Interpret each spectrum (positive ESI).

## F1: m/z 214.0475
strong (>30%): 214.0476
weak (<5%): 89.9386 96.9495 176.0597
Composition C10H9NNaO3+; not identified further. This ion alone may not settle the call. RT 7.2 min. Collision energy 30.

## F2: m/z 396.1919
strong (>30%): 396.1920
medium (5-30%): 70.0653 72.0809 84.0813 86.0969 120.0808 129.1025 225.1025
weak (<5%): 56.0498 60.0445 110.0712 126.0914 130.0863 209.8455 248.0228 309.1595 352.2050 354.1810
Neutral losses: C2H2O to 354.1810. Formula candidates: C22H26N3O4+ (score 0.84, explains 81%). If right, neutral C22H25N3O4, [M+H]+. If C22H26N3O4+: fragments: 225.1025 C14H13N2O+, 84.0813 C5H10N+. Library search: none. RT 7.2 min. Collision energy 30.

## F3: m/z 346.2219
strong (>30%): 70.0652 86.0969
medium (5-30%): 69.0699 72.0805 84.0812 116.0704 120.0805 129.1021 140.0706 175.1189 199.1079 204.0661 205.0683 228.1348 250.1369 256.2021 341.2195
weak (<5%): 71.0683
Low-mass fragments fit 86.0969 C5H12N+, 84.0812 C5H10N+, 70.0652 C4H8N+. Possible markers: 86.0969 (leucine or isoleucine immonium), 84.0812 (lysine or pipecolate immonium), 70.0652 (proline immonium). Formula candidates: C17H32NO6+ (score 0.34, explains 54%). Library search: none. RT 7.3 min. Collision energy 30.

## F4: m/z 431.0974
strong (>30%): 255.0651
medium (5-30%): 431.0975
Neutral losses: C6H8O6 to 255.0651. Likely formula C21H18O10 ([M+H]+, ion C21H19O10+). Confidence 0.83. RT 7.3 min. Collision energy 30.

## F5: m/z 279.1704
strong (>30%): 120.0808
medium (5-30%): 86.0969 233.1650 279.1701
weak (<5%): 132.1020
Peaks explained: 120.0808 C8H10N+, 86.0969 C5H12N+. [M+H]+ of C15H22N2O3; a weak lead is H-Phe-Leu-OH, CC(C)CC(NC(=O)C(N)Cc1ccccc1)C(=O)O or something close to it. Likely class: Carboxylic acids and derivatives. Confidence 0.55. RT 7.3 min. Collision energy 30.

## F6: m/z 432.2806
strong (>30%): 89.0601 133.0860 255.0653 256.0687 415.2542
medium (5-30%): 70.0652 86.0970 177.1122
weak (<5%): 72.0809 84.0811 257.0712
Neutral losses: NH3 to 415.2542. Composition C18H42NO10+; not identified further. Some main peaks are unassigned, so the spectrum may be mixed. The spectrum may be mixed. RT 7.3 min. Collision energy 30.

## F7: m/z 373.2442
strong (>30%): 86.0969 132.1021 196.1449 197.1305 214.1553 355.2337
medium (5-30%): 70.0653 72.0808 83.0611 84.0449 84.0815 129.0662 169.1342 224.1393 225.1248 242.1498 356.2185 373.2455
Neutral losses: H2O to 355.2337. Peaks explained: 355.2337 C17H31N4O4+, 214.1553 C10H20N3O2+, 196.1449 C10H18N3O+, 132.1021 C6H14NO2+, 129.0662 C5H9N2O2+, 86.0969 C5H12N+. [M+H]+ of C17H32N4O5; a weak lead is Gln-Leu-Ile, CCC(C)C(NC(=O)C(CC(C)C)NC(=O)C(N)CCC(N)=O)C(=O)O or something close to it. Confidence 0.52. RT 7.3 min. Collision energy 30.
Structure candidates for C17H32N4O5 [M+H]+, most likely first: Gln-Ile-Leu, CCC(C)C(NC(=O)C(N)CCC(N)=O)C(=O)NC(CC(C)C)C(=O)O (0.08); Gln-Leu-Ile, CCC(C)C(NC(=O)C(CC(C)C)NC(=O)C(N)CCC(N)=O)C(=O)O (0.05); Gln-Leu-Leu, CC(C)CC(NC(=O)C(CC(C)C)NC(=O)C(N)CCC(N)=O)C(=O)O (0.05); not listed (0.82)

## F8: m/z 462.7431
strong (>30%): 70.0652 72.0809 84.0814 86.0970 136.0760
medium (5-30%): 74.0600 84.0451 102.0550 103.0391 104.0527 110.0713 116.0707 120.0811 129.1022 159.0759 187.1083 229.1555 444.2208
Low-mass fragments fit 86.0970 C5H12N+, 72.0809 C4H10N+, 70.0652 C4H8N+. Possible markers: 86.0970 (leucine or isoleucine immonium), 70.0652 (proline immonium). No confident formula. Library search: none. The spectrum may be mixed. RT 7.3 min. Collision energy 30.

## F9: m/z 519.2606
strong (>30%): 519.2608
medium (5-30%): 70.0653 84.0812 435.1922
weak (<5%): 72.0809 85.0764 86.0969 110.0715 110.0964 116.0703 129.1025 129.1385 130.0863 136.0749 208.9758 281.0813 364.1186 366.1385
Low-mass fragments fit 86.0969 C5H12N+, 84.0812 C5H10N+, 70.0653 C4H8N+. Possible markers: 86.0969 (leucine or isoleucine immonium), 84.0812 (lysine or pipecolate immonium), 70.0653 (proline immonium). Formula candidates: C29H35N4O5+ (score 0.22, explains 88%). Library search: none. RT 7.3 min. Collision energy 30.

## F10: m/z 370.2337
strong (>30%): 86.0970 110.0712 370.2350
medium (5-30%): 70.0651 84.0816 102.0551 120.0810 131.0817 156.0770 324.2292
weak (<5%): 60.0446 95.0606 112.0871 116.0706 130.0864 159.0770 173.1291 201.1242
Neutral losses: CH2O2 to 324.2292. Best ion formula, uncertain: C18H32N3O5+. This scan alone may not settle the call. Confidence 0.83. RT 7.3 min. Collision energy 30.

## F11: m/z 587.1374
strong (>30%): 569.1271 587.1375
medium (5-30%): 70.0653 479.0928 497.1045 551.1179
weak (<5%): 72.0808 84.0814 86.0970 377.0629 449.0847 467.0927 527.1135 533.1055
Neutral losses: H2O to 569.1271. Assigned ions: 569.1271 C26H26NaO13+, 497.1045 C23H22NaO11+. [M+Na]+ of C26H28O14; probably Schaftoside, O=c1cc(-c2ccc(O)cc2)oc2c(C3OCC(O)C(O)C3O)c(O)c(C3OC(CO)C(O)C(O)C3O)c(O)c12 or a near isomer. Likely class: Flavonoids. Confidence 0.89. RT 7.3 min. Collision energy 30.
Structure candidates for C26H28O14 [M+Na]+, most likely first: Isoschaftoside, O=c1cc(-c2ccc(O)cc2)oc2c(C3OC(CO)C(O)C(O)C3O)c(O)c(C3OCC(O)C(O)C3O)c(O)c12 (0.07); Schaftoside, O=c1cc(-c2ccc(O)cc2)oc2c(C3OCC(O)C(O)C3O)c(O)c(C3OC(CO)C(O)C(O)C3O)c(O)c12 (0.06); Apigenin 6-C-glucoside 8-C-arabinoside, O=c1cc(-c2ccc(O)cc2)oc2c(C3OC(CO)C(O)C3O)c(O)c(C3OC(CO)C(O)C(O)C3O)c(O)c12 (0.04); not listed (0.83)

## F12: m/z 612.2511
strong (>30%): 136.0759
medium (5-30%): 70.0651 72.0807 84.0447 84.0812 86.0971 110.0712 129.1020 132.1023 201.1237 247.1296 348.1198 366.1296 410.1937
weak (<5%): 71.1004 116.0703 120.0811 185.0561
Low-mass fragments fit 136.0759 C8H10NO+, 84.0812 C5H10N+, 70.0651 C4H8N+. Possible markers: 136.0759 (tyrosine immonium), 70.0651 (proline immonium). No confident formula. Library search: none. RT 7.3 min. Collision energy 30.

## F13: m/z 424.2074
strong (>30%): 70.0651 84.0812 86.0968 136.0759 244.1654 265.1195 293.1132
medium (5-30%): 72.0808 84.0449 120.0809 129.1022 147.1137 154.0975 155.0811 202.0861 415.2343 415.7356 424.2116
[M+H]+ of C20H29N3O7; a weak lead is Tyr-Ile-Glu, CCC(C)C(NC(=O)C(N)Cc1ccc(O)cc1)C(=O)NC(CCC(=O)O)C(=O)O or something close to it. This scan alone may not settle the call. Confidence 0.51. RT 7.3 min. Collision energy 30.

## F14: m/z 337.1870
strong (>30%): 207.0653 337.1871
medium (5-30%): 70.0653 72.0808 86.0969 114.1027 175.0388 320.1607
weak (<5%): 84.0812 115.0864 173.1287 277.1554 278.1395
[M+H]+ of C16H24N4O4; probably Sinapoylagmatine, COc1cc(C=CC(=O)NCCCCN=C(N)N)cc(OC)c1O or a near isomer. Likely class: Cinnamic acids and derivatives. Confidence 0.77. RT 7.3 min. Collision energy 30.
Structure candidates for C16H24N4O4 [M+H]+, most likely first: Sinapoylagmatine, COc1cc(C=CC(=O)NCCCCN=C(N)N)cc(OC)c1O (0.19); not listed (0.81)

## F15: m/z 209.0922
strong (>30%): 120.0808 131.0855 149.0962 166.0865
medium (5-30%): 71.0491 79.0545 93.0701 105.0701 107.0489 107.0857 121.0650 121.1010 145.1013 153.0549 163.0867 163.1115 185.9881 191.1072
Neutral losses: HNCO to 166.0865. Peaks explained: 166.0865 C9H12NO2+, 120.0808 C8H10N+. Tentatively N-carbamoylphenylalanine, NC(=O)NC(Cc1ccccc1)C(=O)O (C10H12N2O3, [M+H]+). Likely class: Carboxylic acids and derivatives. Confidence 0.66. RT 7.3 min. Collision energy 30.
Structure candidates for C10H12N2O3 [M+H]+, most likely first: N-carbamoylphenylalanine, NC(=O)NC(Cc1ccccc1)C(=O)O (0.66); not listed (0.34)

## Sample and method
Instrument: Thermo Q Exactive Orbitrap
Run type: pooled QC
Run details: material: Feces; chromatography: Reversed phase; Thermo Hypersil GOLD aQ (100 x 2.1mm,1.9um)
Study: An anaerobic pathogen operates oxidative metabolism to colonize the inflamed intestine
